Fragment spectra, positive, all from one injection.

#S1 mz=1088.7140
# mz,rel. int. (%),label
109.1049,32,
119.0895,25,
121.1037,25,
125.0995,27,
133.1044,22,
135.0834,24,
137.0992,41,
147.1196,23,
163.1159,24,
259.2063,30,C18H27O+
275.2011,38,C18H27O2+
277.2157,32,
333.2053,26,
589.3303,30,
627.3509,24,
773.4399,31,C43H66O10P+
787.4568,24,C44H68O10P+
931.5699,26,C52H84O12P+
933.5599,100,C51H82O13P+
947.5658,37,C52H84O13P+
1059.6545,24,
1088.7134,39,precursor
Which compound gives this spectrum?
A weak lead: PI 52:10, C61H99O13P, [M+NH4]+. Retention 7.7 min.

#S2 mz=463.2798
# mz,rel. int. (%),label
131.0528,2,
173.1364,2,
355.2250,46,C21H32NaO3+
356.2277,5,
357.2374,3,
373.2343,2,
461.3582,2,
463.2807,100,precursor
What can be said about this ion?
Tentatively Jiangxienone, CC(C)C(C)C=CC(C)C1CCC2C(=CC(=O)OC3(C)CCC=CC3=O)C(=O)CCC21C (C28H40O4, [M+Na]+). A better scan would help confirm this. Retention 7.7 min.
Structure candidates for C28H40O4 [M+Na]+, most likely first: Jiangxienone, CC(C)C(C)C=CC(C)C1CCC2C(=CC(=O)OC3(C)CCC=CC3=O)C(=O)CCC21C 61%; something else 39%

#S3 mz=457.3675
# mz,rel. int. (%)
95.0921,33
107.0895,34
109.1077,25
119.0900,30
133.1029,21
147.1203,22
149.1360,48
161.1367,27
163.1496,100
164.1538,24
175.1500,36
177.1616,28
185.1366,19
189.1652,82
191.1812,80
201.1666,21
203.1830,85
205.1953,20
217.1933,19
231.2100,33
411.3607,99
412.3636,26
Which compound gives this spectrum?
Composition C30H49O3+; not identified further. A better scan would help confirm this. Retention 7.2 min.

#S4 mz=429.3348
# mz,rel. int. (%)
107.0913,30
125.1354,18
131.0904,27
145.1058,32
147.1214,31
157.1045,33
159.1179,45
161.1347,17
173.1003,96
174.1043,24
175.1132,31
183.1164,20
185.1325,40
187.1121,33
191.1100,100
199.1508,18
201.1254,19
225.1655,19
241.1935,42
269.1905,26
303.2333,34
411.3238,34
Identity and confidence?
Low-mass fragments fit 159.1179 C12H15+. No formula scored well. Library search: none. Retention 7.4 min.

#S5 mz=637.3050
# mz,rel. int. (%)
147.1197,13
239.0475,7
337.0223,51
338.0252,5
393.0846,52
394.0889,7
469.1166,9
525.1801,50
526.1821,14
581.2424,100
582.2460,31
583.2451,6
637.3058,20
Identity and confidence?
Ion formula probably C33H51O8P2+. Retention 7.5 min.

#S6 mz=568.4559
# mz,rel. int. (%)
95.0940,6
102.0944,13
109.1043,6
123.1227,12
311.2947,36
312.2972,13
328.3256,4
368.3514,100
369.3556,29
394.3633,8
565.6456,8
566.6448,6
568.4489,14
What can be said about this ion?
Ion formula probably C33H62NO6+. A better scan would help confirm this. Retention 7.5 min.

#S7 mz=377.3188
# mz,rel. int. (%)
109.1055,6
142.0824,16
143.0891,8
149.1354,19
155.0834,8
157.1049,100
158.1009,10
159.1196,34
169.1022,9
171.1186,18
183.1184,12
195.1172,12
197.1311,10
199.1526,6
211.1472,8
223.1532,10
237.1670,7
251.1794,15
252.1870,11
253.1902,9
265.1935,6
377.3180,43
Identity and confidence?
Low-mass fragments fit 171.1186 C13H15+, 169.1022 C13H13+. No formula scored well. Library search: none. Retention 7.2 min.

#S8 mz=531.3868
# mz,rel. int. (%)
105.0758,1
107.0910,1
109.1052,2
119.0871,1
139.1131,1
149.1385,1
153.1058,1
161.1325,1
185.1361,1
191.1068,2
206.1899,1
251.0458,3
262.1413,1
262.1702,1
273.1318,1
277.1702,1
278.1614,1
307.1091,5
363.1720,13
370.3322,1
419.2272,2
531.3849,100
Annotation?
Low-mass fragments fit 139.1131 C9H15O+, 119.0871 C9H11+. No formula scored well. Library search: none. Retention 7.0 min.

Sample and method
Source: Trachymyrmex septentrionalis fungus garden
Instrument: maXis
Material: fungus garden
Treatment: untreated (dry)
Extract: dichloromethane:methanol 2:1
Time: day 2
Data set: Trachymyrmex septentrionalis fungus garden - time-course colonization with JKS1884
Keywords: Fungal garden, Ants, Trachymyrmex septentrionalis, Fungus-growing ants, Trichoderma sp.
